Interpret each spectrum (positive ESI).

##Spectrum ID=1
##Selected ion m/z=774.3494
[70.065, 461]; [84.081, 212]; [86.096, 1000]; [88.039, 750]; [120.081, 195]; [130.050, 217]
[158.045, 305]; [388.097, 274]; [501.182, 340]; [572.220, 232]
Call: Small ions: 158.045 C6H8NO4+, 130.050 C5H8NO3+, 120.081 C8H10N+, 88.039 C3H6NO2+, 86.096 C5H12N+, 84.081 C5H10N+, 70.065 C4H8N+. Often a marker: 120.081 (phenylalanine immonium), 86.096 (leucine or isoleucine immonium), 84.081 (lysine or pipecolate immonium); isomers are possible. Eluted at 272 s.

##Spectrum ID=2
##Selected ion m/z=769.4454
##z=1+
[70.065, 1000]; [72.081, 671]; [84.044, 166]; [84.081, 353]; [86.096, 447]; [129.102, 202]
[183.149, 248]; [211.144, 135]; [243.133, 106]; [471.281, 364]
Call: Small ions: 129.102 C6H13N2O+, 86.096 C5H12N+, 84.081 C5H10N+, 84.044 C4H6NO+, 72.081 C4H10N+, 70.065 C4H8N+. Often a marker: 86.096 (leucine or isoleucine immonium), 84.081 (lysine or pipecolate immonium), 84.044 (glutamate or glutamine fragment); isomers are possible. Eluted at 272 s.

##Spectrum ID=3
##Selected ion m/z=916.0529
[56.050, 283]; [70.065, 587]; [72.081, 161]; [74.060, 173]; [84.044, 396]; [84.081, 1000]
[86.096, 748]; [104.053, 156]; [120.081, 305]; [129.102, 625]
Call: Small ions: 129.102 C6H13N2O+, 120.081 C8H10N+, 86.096 C5H12N+, 84.081 C5H10N+, 84.044 C4H6NO+, 74.060 C3H8NO+, 72.081 C4H10N+, 70.065 C4H8N+, 56.050 C3H6N+. Often a marker: 120.081 (phenylalanine immonium), 86.096 (leucine or isoleucine immonium), 84.081 (lysine or pipecolate immonium); isomers are possible. Eluted at 278 s.

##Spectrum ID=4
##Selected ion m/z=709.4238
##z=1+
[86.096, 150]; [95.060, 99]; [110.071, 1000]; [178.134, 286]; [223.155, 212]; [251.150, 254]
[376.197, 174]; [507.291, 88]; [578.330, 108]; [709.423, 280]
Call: Small ions: 110.071 C5H8N3+, 95.060 C5H7N2+, 86.096 C5H12N+. Often a marker: 110.071 (histidine immonium), 86.096 (leucine or isoleucine immonium); isomers are possible. Eluted at 267 s.

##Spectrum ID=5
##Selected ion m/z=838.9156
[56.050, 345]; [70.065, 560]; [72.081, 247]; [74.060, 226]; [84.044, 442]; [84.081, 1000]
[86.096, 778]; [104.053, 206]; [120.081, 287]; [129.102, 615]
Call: Small ions: 129.102 C6H13N2O+, 120.081 C8H10N+, 86.096 C5H12N+, 84.081 C5H10N+, 84.044 C4H6NO+, 74.060 C3H8NO+, 72.081 C4H10N+, 70.065 C4H8N+, 56.050 C3H6N+. Often a marker: 120.081 (phenylalanine immonium), 86.096 (leucine or isoleucine immonium), 84.081 (lysine or pipecolate immonium); isomers are possible. Eluted at 273 s.

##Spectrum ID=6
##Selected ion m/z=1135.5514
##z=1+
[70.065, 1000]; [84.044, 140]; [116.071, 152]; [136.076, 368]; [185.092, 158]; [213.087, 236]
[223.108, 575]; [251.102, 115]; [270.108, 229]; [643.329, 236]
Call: Small ions: 136.076 C8H10NO+, 116.071 C5H10NO2+, 84.044 C4H6NO+, 70.065 C4H8N+. Often a marker: 136.076 (tyrosine immonium), 70.065 (proline immonium); isomers are possible. Eluted at 279 s.

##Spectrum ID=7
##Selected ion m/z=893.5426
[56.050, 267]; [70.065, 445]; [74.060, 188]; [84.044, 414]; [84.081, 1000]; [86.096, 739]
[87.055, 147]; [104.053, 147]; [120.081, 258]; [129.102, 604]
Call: Small ions: 129.102 C6H13N2O+, 120.081 C8H10N+, 87.055 C3H7N2O+, 86.096 C5H12N+, 84.081 C5H10N+, 84.044 C4H6NO+, 74.060 C3H8NO+, 70.065 C4H8N+, 56.050 C3H6N+. Often a marker: 120.081 (phenylalanine immonium), 86.096 (leucine or isoleucine immonium), 84.081 (lysine or pipecolate immonium); isomers are possible. Eluted at 275 s.

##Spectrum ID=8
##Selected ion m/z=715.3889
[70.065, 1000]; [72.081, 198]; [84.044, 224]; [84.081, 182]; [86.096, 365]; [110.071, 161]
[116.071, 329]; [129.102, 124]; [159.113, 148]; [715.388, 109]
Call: Small ions: 159.113 C7H15N2O2+, 129.102 C6H13N2O+, 116.071 C5H10NO2+, 110.071 C5H8N3+, 86.096 C5H12N+, 84.081 C5H10N+, 84.044 C4H6NO+, 72.081 C4H10N+, 70.065 C4H8N+. Often a marker: 110.071 (histidine immonium), 86.096 (leucine or isoleucine immonium), 84.081 (lysine or pipecolate immonium); isomers are possible. Eluted at 265 s.

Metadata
Organism: Mus musculus
MS platform: Q Exactive
Preparation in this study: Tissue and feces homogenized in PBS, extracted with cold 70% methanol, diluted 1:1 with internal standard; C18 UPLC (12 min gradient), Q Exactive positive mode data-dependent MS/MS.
Material: feces
Genotype: Baat knockout
Extract: 70% methanol
Dataset: BAAT knockout mouse metabolome
MassIVE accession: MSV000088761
